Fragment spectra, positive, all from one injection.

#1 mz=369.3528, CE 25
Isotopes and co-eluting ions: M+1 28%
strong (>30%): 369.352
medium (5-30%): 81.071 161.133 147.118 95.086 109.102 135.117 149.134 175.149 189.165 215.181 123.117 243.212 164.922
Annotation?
Fragments with one fitting formula: 149.134 C11H17+, 147.118 C11H15+, 135.117 C10H15+, 123.117 C9H15+, 109.102 C8H13+, 95.086 C7H11+, 81.071 C6H9+. Formula: undetermined. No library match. Retention 866 s.

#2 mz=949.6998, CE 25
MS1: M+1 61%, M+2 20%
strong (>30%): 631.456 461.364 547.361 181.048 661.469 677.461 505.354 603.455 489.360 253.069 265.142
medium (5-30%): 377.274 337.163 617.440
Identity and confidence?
Formula: undetermined. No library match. Retention 870 s.

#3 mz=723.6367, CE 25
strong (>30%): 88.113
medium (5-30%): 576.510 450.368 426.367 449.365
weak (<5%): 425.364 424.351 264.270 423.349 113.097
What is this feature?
Tentative composition C44H84NO6+. What was isolated is the M+1 isotope of that ion. The spectrum may be mixed. Retention 866 s.

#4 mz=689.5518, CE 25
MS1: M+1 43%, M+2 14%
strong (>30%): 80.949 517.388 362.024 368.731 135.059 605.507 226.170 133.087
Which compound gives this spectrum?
Ion formula C41H78KO5+; adduct and structure open. This ion alone may not settle the call. Retention 874 s.

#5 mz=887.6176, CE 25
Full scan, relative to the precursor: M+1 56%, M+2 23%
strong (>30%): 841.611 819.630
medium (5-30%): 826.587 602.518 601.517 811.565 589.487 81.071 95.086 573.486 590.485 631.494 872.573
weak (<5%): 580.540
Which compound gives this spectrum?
Fragments with one fitting formula: 95.086 C7H11+, 81.071 C6H9+. Formula: undetermined. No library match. Retention 856 s.

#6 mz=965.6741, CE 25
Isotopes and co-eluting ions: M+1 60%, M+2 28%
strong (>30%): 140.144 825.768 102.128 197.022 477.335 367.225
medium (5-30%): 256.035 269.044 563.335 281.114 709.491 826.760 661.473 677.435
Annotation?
Fragments with one fitting formula: 140.144 C9H18N+, 102.128 C6H16N+. Formula: undetermined. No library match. Retention 872 s.

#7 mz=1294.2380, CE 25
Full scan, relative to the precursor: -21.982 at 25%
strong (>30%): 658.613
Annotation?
Ion formula C82H162N2NaO6+; adduct and structure open. This ion alone may not settle the call. Some main peaks are unassigned, so the spectrum may be mixed. Retention 864 s.

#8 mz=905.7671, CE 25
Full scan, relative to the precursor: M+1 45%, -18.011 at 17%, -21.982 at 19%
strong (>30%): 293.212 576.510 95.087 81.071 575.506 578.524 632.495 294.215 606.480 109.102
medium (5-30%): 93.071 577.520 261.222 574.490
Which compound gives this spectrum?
Tentative composition C55H102NO8+. Class: Glycerolipids. What was isolated is the M+1 isotope of that ion. Retention 861 s.

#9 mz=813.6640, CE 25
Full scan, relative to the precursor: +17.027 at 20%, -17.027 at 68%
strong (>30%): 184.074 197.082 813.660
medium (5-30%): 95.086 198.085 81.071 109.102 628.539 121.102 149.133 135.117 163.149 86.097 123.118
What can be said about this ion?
Fragments with one fitting formula: 163.149 C12H19+, 135.117 C10H15+, 123.118 C9H15+, 109.102 C8H13+, 95.086 C7H11+, 86.097 C5H12N+, 81.071 C6H9+. Formula: undetermined. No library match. Retention 857 s.

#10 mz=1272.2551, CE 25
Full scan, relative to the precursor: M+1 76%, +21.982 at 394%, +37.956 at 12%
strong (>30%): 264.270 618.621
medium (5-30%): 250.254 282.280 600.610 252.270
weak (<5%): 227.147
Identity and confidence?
Ion formula C82H163N2O6+; adduct and structure open. This ion alone may not settle the call. Retention 865 s.

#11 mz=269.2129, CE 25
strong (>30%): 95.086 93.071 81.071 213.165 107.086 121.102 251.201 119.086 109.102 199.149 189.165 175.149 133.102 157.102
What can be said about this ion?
Tentative composition C16H29O3+. The spectrum may be mixed. Retention 875 s.
Peak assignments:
- 199.149 = C15H19+ (CH10O3 lost)
- 189.165 = C14H21+ (C2H8O3 lost)
- 175.149 = C13H19+ (C3H10O3 lost)
- 133.102 = C10H13+
- 119.086 = C9H11+
- 109.102 = C8H13+
- 107.086 = C8H11+
- 95.086 = C7H11+
- 93.071 = C7H9+
- 81.071 = C6H9+

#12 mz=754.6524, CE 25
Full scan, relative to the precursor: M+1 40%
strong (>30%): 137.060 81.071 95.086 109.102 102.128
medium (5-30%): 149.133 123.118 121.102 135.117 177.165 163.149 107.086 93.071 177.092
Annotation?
Fragments with one fitting formula: 149.133 C11H17+, 123.118 C9H15+, 109.102 C8H13+, 107.086 C8H11+, 102.128 C6H16N+, 95.086 C7H11+, 93.071 C7H9+, 81.071 C6H9+. Formula: undetermined. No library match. Retention 876 s.

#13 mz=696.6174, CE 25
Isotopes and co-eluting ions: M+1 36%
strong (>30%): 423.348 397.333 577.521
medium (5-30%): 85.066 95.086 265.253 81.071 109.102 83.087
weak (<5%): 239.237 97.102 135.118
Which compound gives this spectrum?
Ion formula C42H82NO6+; adduct and structure open. Retention 865 s.

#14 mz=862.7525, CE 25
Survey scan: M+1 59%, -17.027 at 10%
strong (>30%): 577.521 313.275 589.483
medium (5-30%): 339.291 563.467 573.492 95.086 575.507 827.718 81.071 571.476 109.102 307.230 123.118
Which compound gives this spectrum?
Tentative composition C53H100NO7+. Retention 860 s.

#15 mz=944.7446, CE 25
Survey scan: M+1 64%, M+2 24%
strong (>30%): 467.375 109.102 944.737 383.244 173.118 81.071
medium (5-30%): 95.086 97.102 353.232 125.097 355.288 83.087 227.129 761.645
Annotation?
Fragments with one fitting formula: 109.102 C8H13+, 97.102 C7H13+, 95.086 C7H11+, 83.087 C6H11+, 81.071 C6H9+. Formula: undetermined. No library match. Retention 869 s.

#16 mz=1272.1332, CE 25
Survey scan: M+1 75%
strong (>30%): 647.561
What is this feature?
Tentative composition C78H152NaO10+. Some main peaks are unassigned, so the spectrum may be mixed. Retention 873 s.

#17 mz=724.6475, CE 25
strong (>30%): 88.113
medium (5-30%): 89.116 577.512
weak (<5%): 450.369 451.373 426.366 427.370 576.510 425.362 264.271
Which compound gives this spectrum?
Tentative composition C44H86NO6+. The spectrum may be mixed. Retention 866 s.

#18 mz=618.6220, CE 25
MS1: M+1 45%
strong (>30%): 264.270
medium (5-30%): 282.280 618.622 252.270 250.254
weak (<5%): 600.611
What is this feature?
Ion formula C41H80NO2+; adduct and structure open. Retention 862 s.

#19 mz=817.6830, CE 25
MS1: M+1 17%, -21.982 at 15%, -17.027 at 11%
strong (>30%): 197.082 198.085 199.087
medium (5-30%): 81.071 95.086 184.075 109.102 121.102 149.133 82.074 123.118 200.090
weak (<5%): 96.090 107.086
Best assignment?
Fragments with one fitting formula: 149.133 C11H17+, 123.118 C9H15+, 109.102 C8H13+, 95.086 C7H11+, 81.071 C6H9+. Formula: undetermined. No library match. Retention 855 s.

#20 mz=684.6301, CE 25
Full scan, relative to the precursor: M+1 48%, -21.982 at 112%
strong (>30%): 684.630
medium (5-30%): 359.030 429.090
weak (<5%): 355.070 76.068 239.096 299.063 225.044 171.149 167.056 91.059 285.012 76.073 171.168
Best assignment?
Ion formula C43H83NNaO3+; adduct and structure open. This ion alone may not settle the call. Retention 859 s.

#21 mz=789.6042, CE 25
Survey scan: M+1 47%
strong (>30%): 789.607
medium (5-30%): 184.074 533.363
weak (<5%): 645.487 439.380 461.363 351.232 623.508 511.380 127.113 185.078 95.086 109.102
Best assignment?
Fragments with one fitting formula: 127.113 C8H15O+, 109.102 C8H13+, 95.086 C7H11+. Formula: undetermined. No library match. Retention 856 s.

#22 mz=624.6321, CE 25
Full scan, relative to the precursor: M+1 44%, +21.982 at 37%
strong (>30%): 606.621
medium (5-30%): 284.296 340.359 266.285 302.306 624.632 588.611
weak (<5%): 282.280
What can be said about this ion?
Ion formula C40H82NO3+; adduct and structure open. Retention 855 s.

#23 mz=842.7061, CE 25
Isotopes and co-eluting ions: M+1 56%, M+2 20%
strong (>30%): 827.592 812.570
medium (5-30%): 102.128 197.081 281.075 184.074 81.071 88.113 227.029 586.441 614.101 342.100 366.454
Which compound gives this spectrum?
Fragments with one fitting formula: 102.128 C6H16N+, 88.113 C5H14N+, 81.071 C6H9+. Formula: undetermined. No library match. Retention 855 s.

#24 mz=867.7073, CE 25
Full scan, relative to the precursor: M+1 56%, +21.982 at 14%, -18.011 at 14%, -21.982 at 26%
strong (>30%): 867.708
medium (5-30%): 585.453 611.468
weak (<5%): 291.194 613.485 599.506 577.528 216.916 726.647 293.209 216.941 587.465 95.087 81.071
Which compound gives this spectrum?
Tentative composition C53H96NaO7+. Retention 859 s.
Peak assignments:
- 867.708 = C53H96NaO7+ precursor
- 611.468 = C37H64NaO5+
- 585.453 = C35H62NaO5+
- 95.087 = C7H11+
- 81.071 = C6H9+

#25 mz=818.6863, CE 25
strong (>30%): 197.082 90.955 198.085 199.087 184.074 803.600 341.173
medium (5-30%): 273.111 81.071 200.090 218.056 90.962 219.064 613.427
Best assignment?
Fragments with one fitting formula: 81.071 C6H9+. Formula: undetermined. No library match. The spectrum may be mixed. Retention 857 s.

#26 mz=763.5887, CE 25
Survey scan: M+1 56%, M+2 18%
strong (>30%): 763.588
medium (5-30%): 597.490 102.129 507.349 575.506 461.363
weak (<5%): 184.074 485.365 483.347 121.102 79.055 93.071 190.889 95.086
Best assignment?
Fragments with one fitting formula: 102.129 C6H16N+, 95.086 C7H11+, 93.071 C7H9+, 79.055 C6H7+. Formula: undetermined. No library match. Retention 858 s.

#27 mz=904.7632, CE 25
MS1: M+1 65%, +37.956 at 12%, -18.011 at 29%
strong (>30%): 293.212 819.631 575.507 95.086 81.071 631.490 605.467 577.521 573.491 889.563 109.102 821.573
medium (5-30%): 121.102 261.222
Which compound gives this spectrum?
Ion formula C55H102NO8+; adduct and structure open. Retention 856 s.

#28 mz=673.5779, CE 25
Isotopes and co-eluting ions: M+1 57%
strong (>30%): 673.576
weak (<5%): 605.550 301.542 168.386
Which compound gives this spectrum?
Tentative composition C41H78NaO5+. A better scan would help confirm this. Retention 869 s.

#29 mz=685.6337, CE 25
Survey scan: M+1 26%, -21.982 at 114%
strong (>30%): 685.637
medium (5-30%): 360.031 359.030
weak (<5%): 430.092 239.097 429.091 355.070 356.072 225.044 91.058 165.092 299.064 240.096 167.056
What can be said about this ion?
Likely siloxane background ion. Retention 859 s.

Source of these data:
Instrument: Thermo Q Exactive Plus Orbitrap
Study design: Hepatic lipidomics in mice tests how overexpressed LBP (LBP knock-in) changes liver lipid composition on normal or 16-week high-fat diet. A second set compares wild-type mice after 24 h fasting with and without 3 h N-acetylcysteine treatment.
Run type: pooled QC
Method: positive mode, reversed phase C18
Run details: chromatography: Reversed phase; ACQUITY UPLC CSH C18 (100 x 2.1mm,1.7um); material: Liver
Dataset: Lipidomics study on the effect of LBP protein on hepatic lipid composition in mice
